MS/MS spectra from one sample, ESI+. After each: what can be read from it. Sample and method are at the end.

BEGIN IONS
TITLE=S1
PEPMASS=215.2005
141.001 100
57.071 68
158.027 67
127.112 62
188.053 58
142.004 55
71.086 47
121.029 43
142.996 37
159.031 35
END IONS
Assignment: C13H27O2+; most likely C13H26O2 as [M+H]+. No structure assigned. tR 37.2 min.

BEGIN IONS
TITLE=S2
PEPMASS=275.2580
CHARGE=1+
89.060 100
57.071 76 C4H9+
71.086 53 C5H11+
85.102 36 C6H13+
107.071 34 C4H11O3+
83.086 3
69.071 3
97.102 2
152.859 2
137.134 2
END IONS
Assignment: [M+H]+ of C16H34O3; a weak lead is 2-(2-dodecoxyethoxy)ethanol, CCCCCCCCCCCCOCCOCCO or something close to it. Class: Organooxygen compounds. Estimated probability 0.51. tR 37.2 min.
Possible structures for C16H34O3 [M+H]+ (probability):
  0.45 2-(2-dodecoxyethoxy)ethanol, CCCCCCCCCCCCOCCOCCO
  0.55 none of these

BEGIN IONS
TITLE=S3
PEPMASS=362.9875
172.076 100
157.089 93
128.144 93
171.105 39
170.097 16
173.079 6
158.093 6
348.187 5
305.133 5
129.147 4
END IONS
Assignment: Small ions: 128.144 C8H18N+. tR 37.2 min.

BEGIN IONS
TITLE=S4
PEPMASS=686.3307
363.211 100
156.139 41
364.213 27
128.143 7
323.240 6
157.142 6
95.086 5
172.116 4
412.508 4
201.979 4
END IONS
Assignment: Small ions: 156.139 C9H18NO+, 128.143 C8H18N+, 95.086 C7H11+. tR 37.2 min.

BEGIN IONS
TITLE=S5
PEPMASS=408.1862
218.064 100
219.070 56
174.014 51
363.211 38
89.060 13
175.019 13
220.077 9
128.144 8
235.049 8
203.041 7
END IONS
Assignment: Small ions: 128.144 C8H18N+, 89.060 C4H9O2+. tR 37.2 min.

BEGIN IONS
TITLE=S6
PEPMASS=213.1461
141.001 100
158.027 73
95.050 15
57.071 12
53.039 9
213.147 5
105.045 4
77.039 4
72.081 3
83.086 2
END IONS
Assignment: Small ions: 57.071 C4H9+. tR 37.2 min.

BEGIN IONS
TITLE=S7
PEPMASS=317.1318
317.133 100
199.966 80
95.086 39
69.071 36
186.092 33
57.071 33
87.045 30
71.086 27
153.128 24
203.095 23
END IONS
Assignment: Small ions: 95.086 C7H11+, 87.045 C4H7O2+, 71.086 C5H11+, 69.071 C5H9+, 57.071 C4H9+. tR 37.2 min.

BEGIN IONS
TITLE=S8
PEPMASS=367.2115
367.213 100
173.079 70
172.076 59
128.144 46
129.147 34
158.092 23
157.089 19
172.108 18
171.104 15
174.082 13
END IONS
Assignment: Small ions: 128.144 C8H18N+. tR 37.2 min.

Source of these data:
Source given for the study: environmental samples
Method: amino acid targeted analysis
Material: fracking fluid
Project: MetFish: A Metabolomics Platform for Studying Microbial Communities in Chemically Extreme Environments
